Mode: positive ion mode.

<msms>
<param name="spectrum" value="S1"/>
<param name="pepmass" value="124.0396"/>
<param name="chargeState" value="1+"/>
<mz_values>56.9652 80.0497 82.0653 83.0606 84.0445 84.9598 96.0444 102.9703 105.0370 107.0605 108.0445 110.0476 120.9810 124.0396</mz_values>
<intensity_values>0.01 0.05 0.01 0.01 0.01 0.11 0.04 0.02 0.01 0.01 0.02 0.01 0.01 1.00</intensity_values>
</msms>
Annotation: Ion formula C6H6NO2+; adduct and structure open. This scan alone may not settle the call. Eluted at 18 s.

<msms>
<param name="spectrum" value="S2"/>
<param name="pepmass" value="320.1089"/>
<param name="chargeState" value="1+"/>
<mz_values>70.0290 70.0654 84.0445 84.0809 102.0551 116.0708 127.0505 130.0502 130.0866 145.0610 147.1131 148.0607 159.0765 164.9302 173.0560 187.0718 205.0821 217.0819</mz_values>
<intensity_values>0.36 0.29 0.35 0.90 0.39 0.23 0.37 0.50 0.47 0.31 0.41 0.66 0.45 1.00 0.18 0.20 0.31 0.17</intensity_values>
<assignment>"C3H4NO+" "C4H8N+" "C4H6NO+" "C5H10N+" "C4H8NO2+" "C5H10NO2+" "C5H7N2O2+" "C5H8NO3+" "C6H12NO2+" "C5H9N2O3+" "C6H15N2O2+" "C5H10NO4+" "C6H11N2O3+" "" "C6H9N2O4+" "C7H11N2O4+" "C7H13N2O5+" "C8H13N2O5+"</assignment>
</msms>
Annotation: Ion formula C11H18N3O8+; adduct and structure open. Estimated probability 1.00. Eluted at 18 s.

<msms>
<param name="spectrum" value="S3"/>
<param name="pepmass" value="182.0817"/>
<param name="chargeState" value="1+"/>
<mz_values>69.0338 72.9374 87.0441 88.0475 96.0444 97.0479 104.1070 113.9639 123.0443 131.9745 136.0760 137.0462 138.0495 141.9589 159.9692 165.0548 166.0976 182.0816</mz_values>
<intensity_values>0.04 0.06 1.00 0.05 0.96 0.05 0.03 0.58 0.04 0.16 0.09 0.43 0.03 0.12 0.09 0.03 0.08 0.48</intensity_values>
<assignment>"C4H5O+" "" "C4H7O2+ (loss of C5H5NO)" "" "C5H6NO+ (loss of C4H6O2)" "" "" "" "" "" "C8H10NO+ (loss of CH2O2)" "" "" "" "" "" "" "precursor"</assignment>
</msms>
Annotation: Tentatively Tyrosine, NC(Cc1ccc(O)cc1)C(=O)O or a related isomer (C9H11NO3, [M+H]+). This scan alone may not settle the call. Estimated probability 0.58. Eluted at 18 s.
Candidates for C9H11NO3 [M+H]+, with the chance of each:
Tyrosine, NC(Cc1ccc(O)cc1)C(=O)O (13%)
none of these (87%)

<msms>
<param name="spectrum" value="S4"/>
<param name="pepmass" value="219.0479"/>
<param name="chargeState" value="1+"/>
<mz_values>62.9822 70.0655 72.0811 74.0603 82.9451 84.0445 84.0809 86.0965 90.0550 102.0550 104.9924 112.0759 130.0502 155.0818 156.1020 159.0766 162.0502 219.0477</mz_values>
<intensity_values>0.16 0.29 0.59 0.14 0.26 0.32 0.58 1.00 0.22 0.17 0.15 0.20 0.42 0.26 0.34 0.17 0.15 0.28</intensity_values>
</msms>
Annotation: Small ions: 84.0445 C4H6NO+. Possible markers: 84.0445 (glutamate or glutamine fragment). Eluted at 18 s.

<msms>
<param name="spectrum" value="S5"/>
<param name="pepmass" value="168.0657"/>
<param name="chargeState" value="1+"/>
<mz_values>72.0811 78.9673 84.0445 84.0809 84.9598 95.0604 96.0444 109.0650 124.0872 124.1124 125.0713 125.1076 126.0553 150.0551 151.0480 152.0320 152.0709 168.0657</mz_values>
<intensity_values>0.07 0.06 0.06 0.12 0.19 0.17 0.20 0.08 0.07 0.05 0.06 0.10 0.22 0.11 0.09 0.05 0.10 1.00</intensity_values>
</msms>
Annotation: C8H10NO3+; most likely C8H9NO3 as [M+H]+. No structure assigned. Eluted at 19 s.

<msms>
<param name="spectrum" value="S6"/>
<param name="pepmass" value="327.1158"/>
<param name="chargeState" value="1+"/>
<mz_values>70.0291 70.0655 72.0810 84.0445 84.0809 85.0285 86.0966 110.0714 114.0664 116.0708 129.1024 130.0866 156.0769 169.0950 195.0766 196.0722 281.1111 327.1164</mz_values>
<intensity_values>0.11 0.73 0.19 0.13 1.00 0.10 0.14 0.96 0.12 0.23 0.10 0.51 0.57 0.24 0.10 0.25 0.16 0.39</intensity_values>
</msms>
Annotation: Mass differences fit CH2O2 to 281.1111. Small ions: 156.0769 C6H10N3O2+, 130.0866 C6H12NO2+, 129.1024 C6H13N2O+, 116.0708 C5H10NO2+, 114.0664 C4H8N3O+, 110.0714 C5H8N3+, 86.0966 C5H12N+, 85.0285 C4H5O2+, 84.0809 C5H10N+, 84.0445 C4H6NO+, 72.0810 C4H10N+, 70.0655 C4H8N+, 70.0291 C3H4NO+. Possible markers: 110.0714 (histidine immonium), 84.0809 (lysine or pipecolate immonium), 70.0655 (proline immonium). Eluted at 19 s.

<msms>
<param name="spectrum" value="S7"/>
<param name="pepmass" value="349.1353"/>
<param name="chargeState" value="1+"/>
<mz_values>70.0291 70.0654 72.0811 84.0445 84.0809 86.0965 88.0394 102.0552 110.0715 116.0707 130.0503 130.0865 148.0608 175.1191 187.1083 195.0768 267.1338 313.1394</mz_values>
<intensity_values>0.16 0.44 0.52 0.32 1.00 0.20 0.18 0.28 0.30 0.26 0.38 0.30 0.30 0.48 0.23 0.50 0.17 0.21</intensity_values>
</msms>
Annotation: Small ions: 148.0608 C5H10NO4+, 130.0865 C6H12NO2+, 130.0503 C5H8NO3+, 116.0707 C5H10NO2+, 110.0715 C5H8N3+, 102.0552 C4H8NO2+, 88.0394 C3H6NO2+, 86.0965 C5H12N+, 84.0809 C5H10N+, 84.0445 C4H6NO+, 72.0811 C4H10N+, 70.0654 C4H8N+, 70.0291 C3H4NO+. Possible markers: 110.0715 (histidine immonium), 86.0965 (leucine or isoleucine immonium), 84.0809 (lysine or pipecolate immonium). Eluted at 19 s.

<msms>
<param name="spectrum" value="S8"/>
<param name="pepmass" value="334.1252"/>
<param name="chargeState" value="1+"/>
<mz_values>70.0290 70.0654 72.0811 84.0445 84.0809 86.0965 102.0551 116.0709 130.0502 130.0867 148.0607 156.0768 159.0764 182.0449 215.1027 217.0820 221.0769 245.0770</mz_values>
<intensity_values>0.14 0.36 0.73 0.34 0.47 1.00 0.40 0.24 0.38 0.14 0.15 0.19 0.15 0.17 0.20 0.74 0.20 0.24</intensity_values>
<assignment>"C3H4NO+" "C4H8N+" "C4H10N+" "C4H6NO+" "C5H10N+" "C5H12N+" "C4H8NO2+" "C5H10NO2+" "C5H8NO3+" "C6H12NO2+" "C5H10NO4+" "C6H10N3O2+" "C6H11N2O3+" "C8H8NO4+" "C9H15N2O4+" "C8H13N2O5+" "C7H13N2O6+" "C9H13N2O6+ (loss of C3H7NO2)"</assignment>
</msms>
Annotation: Tentatively Asp-Ala-Glu, CC(NC(=O)C(N)CC(=O)O)C(=O)NC(CCC(=O)O)C(=O)O or a related isomer (C12H19N3O8, [M+H]+). Estimated probability 0.51. Eluted at 20 s.

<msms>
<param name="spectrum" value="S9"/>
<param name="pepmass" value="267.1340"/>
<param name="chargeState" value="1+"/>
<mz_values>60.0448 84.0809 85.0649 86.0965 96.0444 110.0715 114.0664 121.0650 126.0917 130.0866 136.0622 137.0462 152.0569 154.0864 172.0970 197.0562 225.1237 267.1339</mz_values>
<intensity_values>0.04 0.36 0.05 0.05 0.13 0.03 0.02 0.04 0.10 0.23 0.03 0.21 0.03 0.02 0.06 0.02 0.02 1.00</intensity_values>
<assignment>"C2H6NO+" "C5H10N+" "C5H9O+" "C5H12N+" "C5H6NO+" "" "" "C8H9O+" "C7H12NO+" "C6H12NO2+" "" "" "" "C8H12NO2+" "C8H14NO3+ (loss of C5H5NO)" "C8H9N2O4+ (loss of C5H10)" "C11H17N2O3+ (loss of C2H2O)" "precursor"</assignment>
</msms>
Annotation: Ion formula C13H19N2O4+; adduct and structure open. Likely class: Carboxylic acids and derivatives. This scan alone may not settle the call. Estimated probability 0.92. Eluted at 21 s.
Candidates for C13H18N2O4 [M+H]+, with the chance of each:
CC(=O)NC(CCCCn1ccc(=O)cc1)C(=O)O (in silico) (10%)
CC(=O)NC(CCCC[n+]1cccc(O)c1)C(=O)[O-] (in silico) (3%)
none of these (87%)

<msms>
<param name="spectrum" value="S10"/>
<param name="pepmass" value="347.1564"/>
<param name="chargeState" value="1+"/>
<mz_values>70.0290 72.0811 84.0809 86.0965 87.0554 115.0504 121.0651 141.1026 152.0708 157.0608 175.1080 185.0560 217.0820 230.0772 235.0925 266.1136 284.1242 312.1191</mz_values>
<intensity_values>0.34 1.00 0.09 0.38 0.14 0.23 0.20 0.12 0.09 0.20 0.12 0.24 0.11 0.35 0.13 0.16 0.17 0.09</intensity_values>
<assignment>"C3H4NO+" "C4H10N+" "C5H10N+" "C5H12N+" "C3H7N2O+" "C4H7N2O2+" "C8H9O+" "C7H13N2O+" "C8H10NO2+" "C6H9N2O3+" "C7H15N2O3+" "C7H9N2O4+" "C8H13N2O5+" "C8H12N3O5+" "C8H15N2O6+" "C12H16N3O4+ (loss of CH7NO3)" "C12H18N3O5+ (loss of CH5NO2)" "C13H18N3O6+ (loss of H2O + NH3)"</assignment>
</msms>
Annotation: C13H23N4O7+; most likely C13H22N4O7 as [M+H]+. No structure assigned. Estimated probability 0.88. Eluted at 22 s.
Candidates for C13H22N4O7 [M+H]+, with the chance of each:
Asp-Asn-Val, CC(C)C(NC(=O)C(CC(N)=O)NC(=O)C(N)CC(=O)O)C(=O)O (7%)
Asn-Asp-Val, CC(C)C(NC(=O)C(CC(=O)O)NC(=O)C(N)CC(N)=O)C(=O)O (6%)
none of these (87%)

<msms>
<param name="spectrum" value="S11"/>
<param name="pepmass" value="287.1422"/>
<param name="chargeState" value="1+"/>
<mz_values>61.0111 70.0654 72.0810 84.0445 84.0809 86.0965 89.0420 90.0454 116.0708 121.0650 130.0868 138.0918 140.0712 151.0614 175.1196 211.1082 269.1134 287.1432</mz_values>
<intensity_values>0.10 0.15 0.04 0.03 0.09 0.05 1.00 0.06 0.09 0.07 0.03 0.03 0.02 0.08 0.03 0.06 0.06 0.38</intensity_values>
<assignment>"C2H5S+" "C4H8N+" "C4H10N+" "" "C5H10N+" "C5H12N+" "C4H9S+" "" "C5H10NO2+" "C8H9O+" "" "" "" "" "" "C10H15N2O3+ (loss of C3H8S)" "" "precursor"</assignment>
</msms>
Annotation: Tentative composition C13H23N2O3S+. Estimated probability 0.66. Eluted at 23 s.

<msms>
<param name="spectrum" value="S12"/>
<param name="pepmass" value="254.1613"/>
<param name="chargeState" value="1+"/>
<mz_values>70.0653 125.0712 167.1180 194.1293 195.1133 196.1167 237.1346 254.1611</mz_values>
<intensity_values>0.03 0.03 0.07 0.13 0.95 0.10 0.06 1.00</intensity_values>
<assignment>"" "" "C9H15N2O+ (loss of C2H5N3O)" "C10H16N3O+ (loss of CH4N2O)" "C10H15N2O2+ (loss of CH5N3)" "" "C11H17N4O2+ (loss of NH3)" "precursor"</assignment>
</msms>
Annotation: Tentatively Verpacamide A, NC(N)=NCCCC1NC(=O)C2CCCN2C1=O or a related isomer (C11H19N5O2, [M+H]+). Likely class: Carboxylic acids and derivatives. Estimated probability 0.60. Eluted at 24 s.
Candidates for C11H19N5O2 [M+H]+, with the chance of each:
Verpacamide A, NC(N)=NCCCC1NC(=O)C2CCCN2C1=O (60%)
none of these (40%)

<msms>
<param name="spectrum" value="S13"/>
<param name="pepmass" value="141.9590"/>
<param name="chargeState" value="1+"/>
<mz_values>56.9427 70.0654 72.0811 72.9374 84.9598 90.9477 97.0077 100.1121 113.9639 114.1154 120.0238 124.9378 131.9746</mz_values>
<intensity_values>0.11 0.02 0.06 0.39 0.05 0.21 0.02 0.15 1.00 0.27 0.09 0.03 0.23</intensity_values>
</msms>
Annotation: Likely inorganic or metal-containing ion. Estimated probability 0.80. Eluted at 24 s.

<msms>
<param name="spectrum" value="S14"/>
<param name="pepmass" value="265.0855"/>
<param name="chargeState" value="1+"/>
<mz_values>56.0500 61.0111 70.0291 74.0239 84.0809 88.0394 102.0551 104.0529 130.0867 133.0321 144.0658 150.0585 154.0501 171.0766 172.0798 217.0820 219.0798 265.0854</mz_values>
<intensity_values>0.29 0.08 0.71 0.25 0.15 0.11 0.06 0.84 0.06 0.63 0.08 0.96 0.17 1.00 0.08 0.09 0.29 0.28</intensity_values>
<assignment>"C3H6N+" "C2H5S+" "C3H4NO+" "C2H4NO2+" "C5H10N+" "C3H6NO2+" "C4H8NO2+" "C4H10NS+" "C6H12NO2+" "C5H9O2S+" "C6H10NO3+" "C5H12NO2S+" "C7H8NO3+" "C7H11N2O3+ (loss of C2H6O2S)" "" "C8H13N2O5+ (loss of CH4S)" "C8H15N2O3S+ (loss of CH2O2)" "precursor"</assignment>
</msms>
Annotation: [M+H]+ of C9H16N2O5S, probably CSCCC(NC(=O)CC(N)C(=O)O)C(=O)O. Estimated probability 0.79. Eluted at 25 s.
Candidates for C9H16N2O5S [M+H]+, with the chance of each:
CSCCC(NC(=O)CC(N)C(=O)O)C(=O)O (79%)
none of these (21%)

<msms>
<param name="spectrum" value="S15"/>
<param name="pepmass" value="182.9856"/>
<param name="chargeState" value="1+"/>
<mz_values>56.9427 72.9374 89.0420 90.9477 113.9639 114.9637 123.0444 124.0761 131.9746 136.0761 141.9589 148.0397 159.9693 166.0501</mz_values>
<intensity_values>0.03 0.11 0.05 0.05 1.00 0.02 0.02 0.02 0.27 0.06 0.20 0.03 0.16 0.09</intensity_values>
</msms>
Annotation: Likely inorganic or metal-containing ion. Estimated probability 0.80. Eluted at 25 s.

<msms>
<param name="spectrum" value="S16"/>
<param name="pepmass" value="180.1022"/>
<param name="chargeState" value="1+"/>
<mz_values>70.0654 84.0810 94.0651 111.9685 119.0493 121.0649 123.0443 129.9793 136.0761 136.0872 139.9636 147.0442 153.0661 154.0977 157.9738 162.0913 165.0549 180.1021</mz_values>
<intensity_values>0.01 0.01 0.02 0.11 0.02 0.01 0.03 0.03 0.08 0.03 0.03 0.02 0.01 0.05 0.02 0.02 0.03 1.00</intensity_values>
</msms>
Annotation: C10H14NO2+; most likely C10H13NO2 as [M+H]+. No structure assigned. Eluted at 26 s.

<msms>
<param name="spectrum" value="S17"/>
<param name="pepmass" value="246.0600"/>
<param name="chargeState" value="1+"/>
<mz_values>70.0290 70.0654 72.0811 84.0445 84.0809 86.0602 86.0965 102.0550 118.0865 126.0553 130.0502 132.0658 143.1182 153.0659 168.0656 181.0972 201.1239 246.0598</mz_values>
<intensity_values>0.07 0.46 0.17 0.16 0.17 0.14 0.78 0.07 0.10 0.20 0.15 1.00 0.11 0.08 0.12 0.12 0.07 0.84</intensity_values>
<assignment>"C3H4NO+" "C4H8N+" "" "C4H6NO+" "C5H10N+" "C4H8NO+" "" "C4H8NO2+" "" "C6H8NO2+" "C5H8NO3+" "C5H10NO3+" "" "" "C8H10NO3+ (loss of CH2O4)" "" "" "precursor"</assignment>
</msms>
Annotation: Tentative composition C9H12NO7+. This ion alone may not settle the call. Estimated probability 0.70. Eluted at 26 s.

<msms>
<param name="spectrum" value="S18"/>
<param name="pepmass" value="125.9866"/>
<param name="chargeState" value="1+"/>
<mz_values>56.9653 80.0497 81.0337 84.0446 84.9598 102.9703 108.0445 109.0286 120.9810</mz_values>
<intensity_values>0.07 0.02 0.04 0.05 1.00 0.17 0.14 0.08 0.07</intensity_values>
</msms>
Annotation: Probably not a sample metabolite as such: calcium adduct ion, CaC3H4NO2+. Estimated probability 0.65. Eluted at 27 s.

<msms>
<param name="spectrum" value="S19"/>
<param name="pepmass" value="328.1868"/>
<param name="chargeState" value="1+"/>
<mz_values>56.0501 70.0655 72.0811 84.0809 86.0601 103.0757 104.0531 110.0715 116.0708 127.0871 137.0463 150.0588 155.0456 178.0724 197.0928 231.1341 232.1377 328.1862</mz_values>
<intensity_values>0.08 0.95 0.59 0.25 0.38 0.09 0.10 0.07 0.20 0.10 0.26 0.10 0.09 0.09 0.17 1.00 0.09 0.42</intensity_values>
<assignment>"C3H6N+" "C4H8N+" "C4H10N+" "C5H10N+" "C4H8NO+" "C5H11O2+" "" "C5H8N3+" "C5H10NO2+" "C6H11N2O+" "" "" "C6H7N2O3+" "" "C9H13N2O3+" "C10H19N2O4+ (loss of C5H7NO)" "" "precursor"</assignment>
</msms>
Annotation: Tentative composition C15H26N3O5+. Estimated probability 0.56. Eluted at 28 s.

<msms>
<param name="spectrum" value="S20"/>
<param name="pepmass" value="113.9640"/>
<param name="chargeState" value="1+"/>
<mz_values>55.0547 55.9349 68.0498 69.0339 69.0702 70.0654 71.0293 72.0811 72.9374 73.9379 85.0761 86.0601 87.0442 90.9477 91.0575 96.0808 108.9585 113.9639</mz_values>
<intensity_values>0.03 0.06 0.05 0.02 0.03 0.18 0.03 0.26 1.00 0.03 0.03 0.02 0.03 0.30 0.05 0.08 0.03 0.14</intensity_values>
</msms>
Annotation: Probably not a sample metabolite as such: iron adduct ion, FeC2H4NO+. Estimated probability 0.97. Eluted at 29 s.

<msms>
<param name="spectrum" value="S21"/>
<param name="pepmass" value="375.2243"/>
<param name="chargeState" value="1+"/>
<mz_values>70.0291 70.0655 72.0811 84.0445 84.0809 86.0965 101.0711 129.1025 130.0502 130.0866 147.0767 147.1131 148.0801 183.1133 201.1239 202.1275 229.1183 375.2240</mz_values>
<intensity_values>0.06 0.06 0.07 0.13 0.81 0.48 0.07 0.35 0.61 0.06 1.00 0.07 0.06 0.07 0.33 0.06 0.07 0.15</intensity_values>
<assignment>"C3H4NO+" "C4H8N+" "C4H10N+" "C4H6NO+" "C5H10N+" "C5H12N+" "C4H9N2O+" "C6H13N2O+" "C5H8NO3+" "C6H12NO2+" "C5H11N2O3+" "C6H15N2O2+" "" "C9H15N2O2+" "C9H17N2O3+" "" "C10H17N2O4+" "precursor"</assignment>
</msms>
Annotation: Tentatively Asp-Lys-Ile, CCC(C)C(NC(=O)C(CCCCN)NC(=O)C(N)CC(=O)O)C(=O)O or a related isomer (C16H30N4O6, [M+H]+). Estimated probability 0.51. Eluted at 29 s.

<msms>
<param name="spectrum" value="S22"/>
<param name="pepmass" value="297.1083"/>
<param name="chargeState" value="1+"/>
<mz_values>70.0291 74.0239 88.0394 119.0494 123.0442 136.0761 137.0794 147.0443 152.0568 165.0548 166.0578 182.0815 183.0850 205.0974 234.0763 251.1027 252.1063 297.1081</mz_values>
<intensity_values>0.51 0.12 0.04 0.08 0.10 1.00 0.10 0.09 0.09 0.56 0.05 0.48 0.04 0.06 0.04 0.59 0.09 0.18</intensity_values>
<assignment>"C3H4NO+" "C2H4NO2+" "C3H6NO2+" "C8H7O+" "C7H7O2+" "C8H10NO+" "" "C9H7O2+" "" "C9H9O3+" "" "C9H12NO3+" "" "C11H13N2O2+ (loss of C2H4O4)" "C12H12NO4+ (loss of CH5NO2)" "C12H15N2O4+ (loss of CH2O2)" "" "precursor"</assignment>
</msms>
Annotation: Tentatively NC(CC(=O)NC(Cc1ccc(O)cc1)C(=O)O)C(=O)O (C13H16N2O6, [M+H]+). Estimated probability 0.62. Eluted at 30 s.
Candidates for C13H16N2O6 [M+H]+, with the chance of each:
NC(CC(=O)NC(Cc1ccc(O)cc1)C(=O)O)C(=O)O (62%)
Aspartyltyrosine, NC(CC(=O)O)C(=O)NC(Cc1ccc(O)cc1)C(=O)O (9%)
none of these (29%)

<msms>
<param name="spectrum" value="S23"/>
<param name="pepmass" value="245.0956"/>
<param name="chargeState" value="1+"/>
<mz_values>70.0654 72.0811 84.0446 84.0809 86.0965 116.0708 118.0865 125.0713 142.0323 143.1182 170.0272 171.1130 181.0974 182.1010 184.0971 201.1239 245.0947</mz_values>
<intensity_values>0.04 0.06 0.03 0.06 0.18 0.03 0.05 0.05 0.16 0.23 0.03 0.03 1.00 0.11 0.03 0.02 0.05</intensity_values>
<assignment>"" "C4H10N+" "" "C5H10N+" "C5H12N+" "" "C5H12NO2+" "C6H9N2O+" "C6H8NOS+" "C7H15N2O+" "" "" "C9H13N2O2+ (loss of CH4OS)" "" "" "" "precursor"</assignment>
</msms>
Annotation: Tentatively Cyclo(L-Pro-OMet), C[S+]([O-])CCC1NC(=O)C2CCCN2C1=O or a related isomer (C10H16N2O3S, [M+H]+). Estimated probability 0.60. Eluted at 30 s.
Candidates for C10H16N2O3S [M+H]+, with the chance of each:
Cyclo(L-Pro-OMet), C[S+]([O-])CCC1NC(=O)C2CCCN2C1=O (60%)
none of these (40%)

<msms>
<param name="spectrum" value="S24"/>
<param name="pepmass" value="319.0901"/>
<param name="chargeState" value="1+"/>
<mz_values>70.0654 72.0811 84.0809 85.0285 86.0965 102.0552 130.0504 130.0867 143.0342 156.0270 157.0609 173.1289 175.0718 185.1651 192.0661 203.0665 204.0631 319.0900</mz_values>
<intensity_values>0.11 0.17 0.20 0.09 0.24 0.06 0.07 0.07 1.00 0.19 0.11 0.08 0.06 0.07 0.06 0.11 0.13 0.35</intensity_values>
<assignment>"C4H8N+" "C4H10N+" "C5H10N+" "C4H5O2+" "C5H12N+" "C4H8NO2+" "C5H8NO3+" "C6H12NO2+" "C6H7O4+" "C4H7NNaO4+" "C6H9N2O3+" "" "C6H11N2O4+" "" "C10H10NO3+" "C7H11N2O5+" "C9H11NNaO3+" "precursor"</assignment>
</msms>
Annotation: C13H16N2NaO6+; most likely C13H16N2O6 as [M+Na]+. No structure assigned. Estimated probability 0.80. Eluted at 31 s.

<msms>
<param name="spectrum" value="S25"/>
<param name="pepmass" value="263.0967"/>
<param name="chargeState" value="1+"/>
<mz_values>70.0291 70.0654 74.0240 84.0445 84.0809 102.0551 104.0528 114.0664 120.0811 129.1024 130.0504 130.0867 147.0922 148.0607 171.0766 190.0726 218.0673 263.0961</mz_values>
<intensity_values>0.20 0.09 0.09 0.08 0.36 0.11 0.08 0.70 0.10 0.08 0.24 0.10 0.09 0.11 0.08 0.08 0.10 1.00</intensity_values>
<assignment>"C3H4NO+" "C4H8N+" "" "C4H6NO+" "C5H10N+" "" "C4H10NS+" "C4H8N3O+" "C8H10N+" "" "" "" "C9H11N2+" "" "" "" "" "precursor"</assignment>
</msms>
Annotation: Tentatively Thiochrome, CC1=C(CCO)SC2=Nc3nc(C)ncc3CN21 (C12H14N4OS, [M+H]+). The call may need more than this one scan. Estimated probability 0.54. Eluted at 31 s.
Candidates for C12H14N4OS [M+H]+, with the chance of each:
Thiochrome, CC1=C(CCO)SC2=Nc3nc(C)ncc3CN21 (54%)
none of these (46%)

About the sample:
Source: Mus musculus
Acquired on: Q Exactive
Preparation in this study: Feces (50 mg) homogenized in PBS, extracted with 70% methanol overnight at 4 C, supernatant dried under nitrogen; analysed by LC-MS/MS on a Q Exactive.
Material: feces
Treatment: mono-colonized with Enterococcus faecium
Data set: Mono-Colonized GF Reporter Mice
Tags: Germ-free, Mouse
